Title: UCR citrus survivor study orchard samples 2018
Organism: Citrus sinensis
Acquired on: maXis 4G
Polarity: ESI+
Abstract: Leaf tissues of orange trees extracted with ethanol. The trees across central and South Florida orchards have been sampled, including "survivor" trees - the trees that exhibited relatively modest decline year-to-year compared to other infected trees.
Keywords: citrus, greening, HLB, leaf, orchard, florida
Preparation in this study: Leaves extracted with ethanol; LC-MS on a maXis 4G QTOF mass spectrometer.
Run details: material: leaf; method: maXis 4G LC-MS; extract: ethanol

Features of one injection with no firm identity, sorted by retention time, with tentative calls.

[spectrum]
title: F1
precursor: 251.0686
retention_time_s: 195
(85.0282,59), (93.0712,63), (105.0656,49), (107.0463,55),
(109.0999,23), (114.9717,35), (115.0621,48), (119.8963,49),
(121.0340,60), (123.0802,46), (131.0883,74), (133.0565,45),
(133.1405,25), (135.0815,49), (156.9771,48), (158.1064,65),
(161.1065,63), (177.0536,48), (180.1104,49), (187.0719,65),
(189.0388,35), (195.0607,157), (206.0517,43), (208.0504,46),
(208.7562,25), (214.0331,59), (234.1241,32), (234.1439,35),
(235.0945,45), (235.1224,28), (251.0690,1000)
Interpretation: Low-mass fragments fit 123.0802 C8H11O+, 105.0656 C3H9N2O2+, 85.0282 C4H5O2+.

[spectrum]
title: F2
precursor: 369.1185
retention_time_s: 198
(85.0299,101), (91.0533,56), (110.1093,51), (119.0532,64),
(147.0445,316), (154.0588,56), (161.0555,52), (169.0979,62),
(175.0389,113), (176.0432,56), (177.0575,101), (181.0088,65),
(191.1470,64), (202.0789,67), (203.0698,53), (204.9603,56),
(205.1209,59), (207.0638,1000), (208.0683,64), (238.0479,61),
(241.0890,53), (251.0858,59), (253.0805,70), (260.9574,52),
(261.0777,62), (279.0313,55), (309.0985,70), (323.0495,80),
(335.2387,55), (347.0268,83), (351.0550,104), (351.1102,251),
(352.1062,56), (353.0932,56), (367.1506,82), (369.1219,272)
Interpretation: Ion C17H21O9+, likely [M+H]+ of C17H20O9; structure open.

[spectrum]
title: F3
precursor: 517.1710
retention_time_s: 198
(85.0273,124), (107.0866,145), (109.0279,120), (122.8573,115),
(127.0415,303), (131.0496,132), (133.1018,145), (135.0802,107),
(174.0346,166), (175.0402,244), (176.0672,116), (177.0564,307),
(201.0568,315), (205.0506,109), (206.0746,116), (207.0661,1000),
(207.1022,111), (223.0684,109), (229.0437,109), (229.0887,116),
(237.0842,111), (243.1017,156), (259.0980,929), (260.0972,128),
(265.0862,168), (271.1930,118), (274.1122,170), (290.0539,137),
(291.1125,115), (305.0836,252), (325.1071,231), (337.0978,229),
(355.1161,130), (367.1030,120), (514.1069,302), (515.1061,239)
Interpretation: Ion formula C26H29O11+; adduct and structure open. This scan alone may not settle the call.

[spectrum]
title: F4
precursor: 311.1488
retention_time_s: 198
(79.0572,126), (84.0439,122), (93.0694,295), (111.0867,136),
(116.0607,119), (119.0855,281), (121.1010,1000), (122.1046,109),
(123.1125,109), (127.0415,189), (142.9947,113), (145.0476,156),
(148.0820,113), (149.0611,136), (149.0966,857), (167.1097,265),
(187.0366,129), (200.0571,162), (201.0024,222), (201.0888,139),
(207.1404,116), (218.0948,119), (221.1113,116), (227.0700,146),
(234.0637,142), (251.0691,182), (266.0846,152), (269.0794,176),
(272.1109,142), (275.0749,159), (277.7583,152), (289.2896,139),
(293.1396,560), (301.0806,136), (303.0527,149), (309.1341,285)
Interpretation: Ion formula C16H23O6+; adduct and structure open.

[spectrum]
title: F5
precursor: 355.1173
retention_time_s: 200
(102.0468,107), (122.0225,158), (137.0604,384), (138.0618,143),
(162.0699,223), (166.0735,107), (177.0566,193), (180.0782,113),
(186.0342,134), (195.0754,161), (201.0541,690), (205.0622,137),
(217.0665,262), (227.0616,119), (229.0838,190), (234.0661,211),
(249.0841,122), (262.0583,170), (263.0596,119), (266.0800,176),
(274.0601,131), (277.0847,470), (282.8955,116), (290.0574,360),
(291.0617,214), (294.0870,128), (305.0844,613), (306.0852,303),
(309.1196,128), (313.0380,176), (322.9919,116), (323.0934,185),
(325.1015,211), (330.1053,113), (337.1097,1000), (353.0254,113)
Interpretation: Best ion formula, uncertain: C20H19O6+.

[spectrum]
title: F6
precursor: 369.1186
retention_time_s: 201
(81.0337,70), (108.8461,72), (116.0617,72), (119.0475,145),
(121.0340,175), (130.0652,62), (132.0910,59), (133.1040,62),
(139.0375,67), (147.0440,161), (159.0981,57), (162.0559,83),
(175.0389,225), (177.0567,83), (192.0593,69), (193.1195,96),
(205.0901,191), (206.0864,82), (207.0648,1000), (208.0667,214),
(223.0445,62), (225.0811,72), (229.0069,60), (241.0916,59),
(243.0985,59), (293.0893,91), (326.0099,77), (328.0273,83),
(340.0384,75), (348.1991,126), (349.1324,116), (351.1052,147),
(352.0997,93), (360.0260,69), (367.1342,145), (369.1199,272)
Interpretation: Ion C17H21O9+, likely [M+H]+ of C17H20O9; structure open.
Peak assignments: 81.0337 C5H5O+ | 147.0440 C9H7O2+ | 175.0389 C10H7O3+ loss of C7H14O6 | 207.0648 C11H11O4+ loss of C6H10O5 | 223.0445 C7H11O8+ loss of C10H10O | 369.1199 precursor

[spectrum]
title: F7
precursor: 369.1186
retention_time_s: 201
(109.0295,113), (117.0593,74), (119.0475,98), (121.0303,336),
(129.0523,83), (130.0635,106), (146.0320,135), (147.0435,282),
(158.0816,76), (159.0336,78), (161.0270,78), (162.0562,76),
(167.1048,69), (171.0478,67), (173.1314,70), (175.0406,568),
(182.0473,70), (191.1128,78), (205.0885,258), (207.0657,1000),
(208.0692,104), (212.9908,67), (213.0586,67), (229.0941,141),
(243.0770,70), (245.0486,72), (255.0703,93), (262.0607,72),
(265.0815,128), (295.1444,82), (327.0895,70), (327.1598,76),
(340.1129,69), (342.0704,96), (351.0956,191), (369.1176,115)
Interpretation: Ion C17H21O9+, likely [M+H]+ of C17H20O9; structure open.

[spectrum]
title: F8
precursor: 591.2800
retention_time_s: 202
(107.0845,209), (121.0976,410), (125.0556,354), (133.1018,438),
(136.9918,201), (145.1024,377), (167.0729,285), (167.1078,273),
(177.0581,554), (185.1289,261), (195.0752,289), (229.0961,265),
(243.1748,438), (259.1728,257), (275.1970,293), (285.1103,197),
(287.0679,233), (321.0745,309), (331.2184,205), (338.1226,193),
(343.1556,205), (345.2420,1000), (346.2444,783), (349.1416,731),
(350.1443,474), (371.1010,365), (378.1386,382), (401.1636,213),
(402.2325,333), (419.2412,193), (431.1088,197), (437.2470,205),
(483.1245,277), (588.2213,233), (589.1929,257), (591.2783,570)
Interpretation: Best ion formula, uncertain: C31H43O11+. This ion alone may not settle the call. Much of the strong signal is not assigned to this ion.

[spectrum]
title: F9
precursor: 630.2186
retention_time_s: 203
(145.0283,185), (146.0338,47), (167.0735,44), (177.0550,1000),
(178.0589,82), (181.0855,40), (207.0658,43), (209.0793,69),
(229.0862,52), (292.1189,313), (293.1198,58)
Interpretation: Best ion formula, uncertain: C31H36NO13+.
Peak assignments: 145.0283 C9H5O2+ | 177.0550 C10H9O3+ | 181.0855 C10H13O3+ | 207.0658 C11H11O4+ | 229.0862 C14H13O3+ | 292.1189 C15H18NO5+

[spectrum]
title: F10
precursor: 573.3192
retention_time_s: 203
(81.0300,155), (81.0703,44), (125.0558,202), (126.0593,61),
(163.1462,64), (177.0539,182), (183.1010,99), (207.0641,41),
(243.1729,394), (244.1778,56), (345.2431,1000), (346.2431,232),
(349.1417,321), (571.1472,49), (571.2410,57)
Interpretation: Best ion formula, uncertain: C34H46NaO6+.
Peak assignments: 81.0703 C6H9+ | 177.0539 C10H9O3+ | 183.1010 C10H15O3+ | 207.0641 C11H11O4+ | 345.2431 C22H33O3+

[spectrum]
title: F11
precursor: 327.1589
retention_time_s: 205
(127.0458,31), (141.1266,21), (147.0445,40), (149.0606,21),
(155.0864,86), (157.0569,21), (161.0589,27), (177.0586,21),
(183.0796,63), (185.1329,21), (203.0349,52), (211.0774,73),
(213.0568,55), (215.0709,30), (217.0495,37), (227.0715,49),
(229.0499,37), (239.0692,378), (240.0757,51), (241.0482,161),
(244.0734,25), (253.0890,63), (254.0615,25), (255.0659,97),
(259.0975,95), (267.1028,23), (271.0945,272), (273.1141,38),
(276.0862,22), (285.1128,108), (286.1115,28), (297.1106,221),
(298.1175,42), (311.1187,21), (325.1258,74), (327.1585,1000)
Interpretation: Ion formula C20H23O4+; adduct and structure open. This scan alone may not settle the call.
Peak assignments: 141.1266 C9H17O+ loss of C11H6O3 | 147.0445 C9H7O2+ loss of C11H16O2 | 161.0589 C10H9O2+ loss of C10H14O2 | 183.0796 C13H11O+ loss of C7H12O3 | 185.1329 C14H17+ loss of C6H6O4 | 215.0709 C13H11O3+ loss of C7H12O | 217.0495 C12H9O4+ loss of C8H14 | 229.0499 C13H9O4+ loss of C7H14 | 239.0692 C15H11O3+ loss of C5H12O | 241.0482 C14H9O4+ loss of C6H14 | 255.0659 C15H11O4+ loss of C5H12 | 285.1128 C17H17O4+ loss of C3H6 | 297.1106 C18H17O4+ loss of C2H6 | 327.1585 precursor
Chance of each structure for C20H22O4 [M+H]+: Dentatin, C=CC(C)(C)c1c2c(c(OC)c3ccc(=O)oc13)C=CC(C)(C)O2 (29%) | CC=CCc1c(C=Cc2ccc(O)c(OC)c2)cc(O)cc1OC (7%) | COc1c(O)cc(C=Cc2cc(O)cc(O)c2)cc1CC=C(C)C (4%) | not listed (60%)

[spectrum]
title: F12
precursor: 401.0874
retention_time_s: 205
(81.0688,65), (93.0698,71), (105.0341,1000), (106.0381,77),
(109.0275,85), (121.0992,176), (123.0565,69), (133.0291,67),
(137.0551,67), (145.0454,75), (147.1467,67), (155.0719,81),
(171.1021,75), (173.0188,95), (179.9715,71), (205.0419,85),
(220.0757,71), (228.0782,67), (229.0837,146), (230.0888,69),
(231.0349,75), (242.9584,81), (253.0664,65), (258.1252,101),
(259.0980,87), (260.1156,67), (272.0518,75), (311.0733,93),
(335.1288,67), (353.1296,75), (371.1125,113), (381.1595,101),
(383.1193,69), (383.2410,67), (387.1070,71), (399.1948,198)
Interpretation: Low-mass fragments fit 171.1021 C9H15O3+, 93.0698 C7H9+.

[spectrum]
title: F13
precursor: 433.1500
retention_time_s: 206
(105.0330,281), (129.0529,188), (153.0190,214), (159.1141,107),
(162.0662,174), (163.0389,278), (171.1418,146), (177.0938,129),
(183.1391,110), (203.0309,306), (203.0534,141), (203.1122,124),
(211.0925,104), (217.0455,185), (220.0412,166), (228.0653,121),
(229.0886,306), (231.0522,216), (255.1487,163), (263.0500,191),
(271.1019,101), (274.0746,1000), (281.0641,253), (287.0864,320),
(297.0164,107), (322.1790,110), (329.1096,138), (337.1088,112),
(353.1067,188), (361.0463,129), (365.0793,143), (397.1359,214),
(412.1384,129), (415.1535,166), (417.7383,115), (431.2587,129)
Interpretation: Ion formula C22H25O9+; adduct and structure open. This scan alone may not settle the call. Much of the strong signal is not assigned to this ion.

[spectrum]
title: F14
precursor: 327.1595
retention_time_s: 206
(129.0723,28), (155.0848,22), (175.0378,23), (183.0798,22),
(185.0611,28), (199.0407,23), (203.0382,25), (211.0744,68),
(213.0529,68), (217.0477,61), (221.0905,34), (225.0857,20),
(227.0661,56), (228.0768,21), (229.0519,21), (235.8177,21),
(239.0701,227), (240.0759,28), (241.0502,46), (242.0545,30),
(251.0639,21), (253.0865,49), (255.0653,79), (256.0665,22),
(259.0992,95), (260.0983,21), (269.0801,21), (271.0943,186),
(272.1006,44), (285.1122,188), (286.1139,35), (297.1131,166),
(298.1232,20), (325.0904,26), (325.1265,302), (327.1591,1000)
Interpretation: Ion formula C20H23O4+; adduct and structure open. This scan alone may not settle the call.

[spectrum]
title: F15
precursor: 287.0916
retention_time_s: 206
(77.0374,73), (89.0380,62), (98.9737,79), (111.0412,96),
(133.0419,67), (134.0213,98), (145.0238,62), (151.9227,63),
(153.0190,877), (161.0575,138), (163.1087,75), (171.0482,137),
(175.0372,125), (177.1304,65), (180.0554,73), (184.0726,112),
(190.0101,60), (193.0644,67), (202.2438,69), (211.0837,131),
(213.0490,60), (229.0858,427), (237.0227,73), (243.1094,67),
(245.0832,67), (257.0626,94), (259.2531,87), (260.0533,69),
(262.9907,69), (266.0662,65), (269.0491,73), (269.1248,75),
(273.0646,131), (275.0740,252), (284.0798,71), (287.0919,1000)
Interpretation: Tentatively isosakuranetin, COc1ccc(C2CC(=O)c3c(O)cc(O)cc3O2)cc1 or a related isomer (C16H14O5, [M+H]+).
Peak assignments: 89.0380 C7H5+ loss of C9H10O5 | 153.0190 C7H5O4+ loss of C9H10O | 193.0644 C14H9O+ loss of C2H6O4 | 229.0858 C14H13O3+ loss of C2H2O2 | 287.0919 precursor
Chance of each structure for C16H14O5 [M+H]+: isosakuranetin, COc1ccc(C2CC(=O)c3c(O)cc(O)cc3O2)cc1 (35%) | COc1ccc(C=CC(=O)c2c(O)cc(C)oc2=O)cc1 (3%) | CC1C(=O)c2c(O)cc(O)cc2OC1c1ccc(O)cc1 (3%) | not listed (59%)

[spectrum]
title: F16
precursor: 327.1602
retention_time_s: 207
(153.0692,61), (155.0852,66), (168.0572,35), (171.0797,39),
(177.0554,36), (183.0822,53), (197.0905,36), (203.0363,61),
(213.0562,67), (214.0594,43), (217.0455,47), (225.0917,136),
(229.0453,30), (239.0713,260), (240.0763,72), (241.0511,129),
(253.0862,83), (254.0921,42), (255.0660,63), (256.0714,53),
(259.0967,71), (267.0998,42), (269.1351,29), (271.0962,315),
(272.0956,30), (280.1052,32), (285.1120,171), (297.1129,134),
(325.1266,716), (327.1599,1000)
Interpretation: Best ion formula, uncertain: C20H23O4+. This scan alone may not settle the call.
